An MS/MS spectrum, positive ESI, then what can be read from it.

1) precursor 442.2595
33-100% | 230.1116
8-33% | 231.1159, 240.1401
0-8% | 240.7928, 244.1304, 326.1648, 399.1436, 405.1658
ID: Likely formula C20H35N5O6 ([M+H]+, ion C20H36N5O6+). This scan alone may not settle the call. (p = 0.70). RT = 1.7 min.
Structure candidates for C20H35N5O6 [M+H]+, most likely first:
  8% CCC(C)C(N)C(=O)NC(C(=O)N1CCCC1C(=O)NC(CC(N)=O)C(=O)O)C(C)C (in silico)
  4% CC(C)CC(N)C(=O)NC(C(=O)N1CCCC1C(=O)NC(CC(N)=O)C(=O)O)C(C)C (in silico)
  88% none of these
Peak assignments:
  m/z 230.1116 C9H16N3O4+
  m/z 240.1401 C16H18NO+
  m/z 244.1304 C10H18N3O4+ (loss of C10H18N2O2)

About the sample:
Sample origin: Staphylococcus aureus
MS platform: maXis
Sample metadata: extract: ethyl acetate/methanol 50/50, SPE Oasis HLB; clinical group: atopic dermatitis; material: bacterial isolate extract
Title: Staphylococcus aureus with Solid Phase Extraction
